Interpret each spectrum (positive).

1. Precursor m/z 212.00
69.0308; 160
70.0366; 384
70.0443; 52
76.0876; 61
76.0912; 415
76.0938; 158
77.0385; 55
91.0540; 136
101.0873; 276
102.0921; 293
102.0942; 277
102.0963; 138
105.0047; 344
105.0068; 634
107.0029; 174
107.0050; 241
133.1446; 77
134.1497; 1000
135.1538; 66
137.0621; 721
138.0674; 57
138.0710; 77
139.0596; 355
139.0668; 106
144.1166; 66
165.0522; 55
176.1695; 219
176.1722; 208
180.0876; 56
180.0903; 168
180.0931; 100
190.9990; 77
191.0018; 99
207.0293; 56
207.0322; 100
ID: Small ions: 77.0385 C6H5+. RT 461 s.

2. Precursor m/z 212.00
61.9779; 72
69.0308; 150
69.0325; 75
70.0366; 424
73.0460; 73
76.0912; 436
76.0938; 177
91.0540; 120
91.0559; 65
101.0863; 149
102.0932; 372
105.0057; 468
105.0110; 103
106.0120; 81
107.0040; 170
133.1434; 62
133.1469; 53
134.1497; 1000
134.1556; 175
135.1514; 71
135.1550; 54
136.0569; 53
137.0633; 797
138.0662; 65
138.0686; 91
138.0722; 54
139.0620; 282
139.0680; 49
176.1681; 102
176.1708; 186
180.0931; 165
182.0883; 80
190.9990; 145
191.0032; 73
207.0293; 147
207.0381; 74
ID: No confident match or formula. RT 461 s.

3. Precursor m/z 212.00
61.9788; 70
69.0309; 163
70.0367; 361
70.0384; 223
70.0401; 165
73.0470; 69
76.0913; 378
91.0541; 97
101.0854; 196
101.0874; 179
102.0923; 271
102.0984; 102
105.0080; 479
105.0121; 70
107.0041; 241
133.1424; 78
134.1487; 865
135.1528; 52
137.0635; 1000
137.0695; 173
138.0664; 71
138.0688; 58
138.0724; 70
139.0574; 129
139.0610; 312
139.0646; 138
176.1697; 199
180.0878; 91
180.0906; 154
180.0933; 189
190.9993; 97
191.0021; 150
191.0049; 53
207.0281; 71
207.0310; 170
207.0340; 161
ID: No confident match or formula. RT 462 s.

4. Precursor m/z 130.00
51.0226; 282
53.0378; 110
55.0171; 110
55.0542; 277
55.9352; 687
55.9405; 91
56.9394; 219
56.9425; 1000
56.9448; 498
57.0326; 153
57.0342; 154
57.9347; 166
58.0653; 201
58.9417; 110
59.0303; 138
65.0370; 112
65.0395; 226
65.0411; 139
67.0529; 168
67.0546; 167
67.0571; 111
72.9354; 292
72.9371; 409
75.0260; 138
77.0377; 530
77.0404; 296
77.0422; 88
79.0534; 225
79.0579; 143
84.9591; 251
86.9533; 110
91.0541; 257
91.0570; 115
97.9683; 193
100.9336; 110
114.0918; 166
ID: No annotation. RT 463 s.

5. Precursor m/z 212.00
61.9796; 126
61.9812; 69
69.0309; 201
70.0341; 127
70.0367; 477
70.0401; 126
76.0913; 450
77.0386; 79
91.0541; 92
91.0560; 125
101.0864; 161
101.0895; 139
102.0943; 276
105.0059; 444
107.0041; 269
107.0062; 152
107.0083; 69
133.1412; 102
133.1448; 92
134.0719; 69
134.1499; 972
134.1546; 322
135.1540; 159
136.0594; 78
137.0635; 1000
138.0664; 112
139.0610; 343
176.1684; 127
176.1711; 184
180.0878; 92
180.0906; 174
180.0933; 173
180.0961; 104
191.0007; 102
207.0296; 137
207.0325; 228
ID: Small ions: 77.0386 C6H5+. RT 463 s.

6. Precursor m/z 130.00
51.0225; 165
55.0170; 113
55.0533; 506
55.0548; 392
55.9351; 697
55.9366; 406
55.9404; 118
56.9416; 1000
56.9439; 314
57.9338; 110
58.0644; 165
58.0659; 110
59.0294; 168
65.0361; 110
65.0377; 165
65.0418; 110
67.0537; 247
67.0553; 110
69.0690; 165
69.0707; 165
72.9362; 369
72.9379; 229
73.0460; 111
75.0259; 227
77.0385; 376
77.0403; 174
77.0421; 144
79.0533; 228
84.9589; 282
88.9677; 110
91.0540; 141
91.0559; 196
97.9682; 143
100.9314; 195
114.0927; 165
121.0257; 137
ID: Unknown. RT 464 s.

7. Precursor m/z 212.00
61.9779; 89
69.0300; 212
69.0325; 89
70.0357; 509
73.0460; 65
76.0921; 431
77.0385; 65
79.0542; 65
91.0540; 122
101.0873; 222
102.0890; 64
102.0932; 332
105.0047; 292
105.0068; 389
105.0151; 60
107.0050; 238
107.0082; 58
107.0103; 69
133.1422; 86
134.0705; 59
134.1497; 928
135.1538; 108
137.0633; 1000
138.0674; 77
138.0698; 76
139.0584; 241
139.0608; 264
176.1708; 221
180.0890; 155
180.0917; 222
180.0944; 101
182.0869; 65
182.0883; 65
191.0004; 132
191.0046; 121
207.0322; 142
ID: Small ions: 77.0385 C6H5+. RT 464 s.

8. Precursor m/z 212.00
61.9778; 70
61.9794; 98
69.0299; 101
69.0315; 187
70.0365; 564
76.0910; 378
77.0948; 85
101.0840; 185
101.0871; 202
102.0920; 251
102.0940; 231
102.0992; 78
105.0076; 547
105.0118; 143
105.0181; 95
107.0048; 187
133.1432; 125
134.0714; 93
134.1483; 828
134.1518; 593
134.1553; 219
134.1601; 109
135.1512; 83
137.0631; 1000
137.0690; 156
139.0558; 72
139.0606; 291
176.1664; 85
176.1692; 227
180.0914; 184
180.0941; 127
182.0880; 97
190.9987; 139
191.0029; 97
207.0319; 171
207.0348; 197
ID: Unknown. RT 464 s.

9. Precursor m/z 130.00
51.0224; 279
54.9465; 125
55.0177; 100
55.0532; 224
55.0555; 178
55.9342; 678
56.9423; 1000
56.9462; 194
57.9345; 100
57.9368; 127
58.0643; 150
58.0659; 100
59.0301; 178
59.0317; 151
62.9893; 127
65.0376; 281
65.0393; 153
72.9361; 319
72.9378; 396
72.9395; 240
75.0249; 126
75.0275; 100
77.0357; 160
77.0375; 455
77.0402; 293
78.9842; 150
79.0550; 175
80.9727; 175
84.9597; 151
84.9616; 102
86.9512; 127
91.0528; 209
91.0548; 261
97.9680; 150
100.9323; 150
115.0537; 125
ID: Not annotated. RT 465 s.

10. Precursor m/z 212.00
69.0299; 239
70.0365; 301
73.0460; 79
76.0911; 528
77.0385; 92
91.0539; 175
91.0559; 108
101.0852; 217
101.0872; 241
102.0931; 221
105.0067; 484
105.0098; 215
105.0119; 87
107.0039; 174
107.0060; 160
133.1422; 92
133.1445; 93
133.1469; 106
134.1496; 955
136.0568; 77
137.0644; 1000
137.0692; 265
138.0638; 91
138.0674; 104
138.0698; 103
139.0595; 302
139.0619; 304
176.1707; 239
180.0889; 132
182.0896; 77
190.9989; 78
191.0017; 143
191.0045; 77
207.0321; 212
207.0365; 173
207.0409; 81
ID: Small ions: 77.0385 C6H5+. RT 465 s.

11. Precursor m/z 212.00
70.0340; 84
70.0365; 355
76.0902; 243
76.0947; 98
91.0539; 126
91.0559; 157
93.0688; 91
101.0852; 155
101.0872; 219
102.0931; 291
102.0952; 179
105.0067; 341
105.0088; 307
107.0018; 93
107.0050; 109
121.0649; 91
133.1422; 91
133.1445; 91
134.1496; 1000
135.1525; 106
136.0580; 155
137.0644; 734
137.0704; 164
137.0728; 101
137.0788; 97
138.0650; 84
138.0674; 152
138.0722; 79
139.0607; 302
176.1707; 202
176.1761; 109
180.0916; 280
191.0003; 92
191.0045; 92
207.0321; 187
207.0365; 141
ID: Not annotated. RT 466 s.

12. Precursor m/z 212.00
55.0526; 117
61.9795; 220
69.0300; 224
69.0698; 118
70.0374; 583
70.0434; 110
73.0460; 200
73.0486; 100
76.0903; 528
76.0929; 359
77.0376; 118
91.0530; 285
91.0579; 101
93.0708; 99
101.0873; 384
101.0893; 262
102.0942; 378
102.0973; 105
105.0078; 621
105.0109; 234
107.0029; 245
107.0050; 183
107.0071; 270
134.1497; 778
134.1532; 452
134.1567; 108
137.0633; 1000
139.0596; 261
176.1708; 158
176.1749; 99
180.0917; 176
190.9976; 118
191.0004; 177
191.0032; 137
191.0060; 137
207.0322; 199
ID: No confident match or formula. RT 467 s.

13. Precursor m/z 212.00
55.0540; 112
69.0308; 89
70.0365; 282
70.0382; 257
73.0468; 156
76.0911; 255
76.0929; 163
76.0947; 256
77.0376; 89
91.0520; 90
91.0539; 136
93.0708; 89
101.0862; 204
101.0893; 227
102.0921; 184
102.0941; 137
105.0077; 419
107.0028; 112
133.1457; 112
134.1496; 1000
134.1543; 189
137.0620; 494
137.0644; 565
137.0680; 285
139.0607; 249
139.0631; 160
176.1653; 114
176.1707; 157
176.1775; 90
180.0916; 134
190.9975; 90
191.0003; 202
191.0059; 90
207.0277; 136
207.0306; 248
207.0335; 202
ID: Unassigned. RT 467 s.

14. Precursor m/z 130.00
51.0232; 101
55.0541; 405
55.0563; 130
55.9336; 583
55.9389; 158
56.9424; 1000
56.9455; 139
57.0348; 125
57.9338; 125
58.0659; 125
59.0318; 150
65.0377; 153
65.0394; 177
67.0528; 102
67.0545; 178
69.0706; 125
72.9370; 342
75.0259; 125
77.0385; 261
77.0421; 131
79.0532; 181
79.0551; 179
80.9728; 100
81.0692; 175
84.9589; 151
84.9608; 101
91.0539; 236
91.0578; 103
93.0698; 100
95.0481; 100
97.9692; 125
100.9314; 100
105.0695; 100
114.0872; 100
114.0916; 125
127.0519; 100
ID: Not annotated. RT 468 s.

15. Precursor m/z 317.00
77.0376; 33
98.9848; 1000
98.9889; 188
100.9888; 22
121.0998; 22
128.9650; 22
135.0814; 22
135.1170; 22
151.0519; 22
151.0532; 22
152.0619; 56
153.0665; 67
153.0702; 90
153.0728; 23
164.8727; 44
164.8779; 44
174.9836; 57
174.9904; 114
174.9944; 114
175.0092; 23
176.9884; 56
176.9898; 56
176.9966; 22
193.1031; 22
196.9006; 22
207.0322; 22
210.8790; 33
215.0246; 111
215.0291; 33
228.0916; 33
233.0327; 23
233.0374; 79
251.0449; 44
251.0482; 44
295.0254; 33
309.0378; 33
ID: No confident match or formula. RT 471 s.

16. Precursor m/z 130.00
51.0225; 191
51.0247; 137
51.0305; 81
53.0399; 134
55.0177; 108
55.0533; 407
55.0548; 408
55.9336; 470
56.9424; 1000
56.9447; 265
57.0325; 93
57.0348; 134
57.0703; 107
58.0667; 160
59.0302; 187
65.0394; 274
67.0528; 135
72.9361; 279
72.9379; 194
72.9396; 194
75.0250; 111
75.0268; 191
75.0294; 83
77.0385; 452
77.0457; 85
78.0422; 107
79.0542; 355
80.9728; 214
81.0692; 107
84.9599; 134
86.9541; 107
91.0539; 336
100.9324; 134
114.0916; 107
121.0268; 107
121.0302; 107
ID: Unknown. RT 474 s.

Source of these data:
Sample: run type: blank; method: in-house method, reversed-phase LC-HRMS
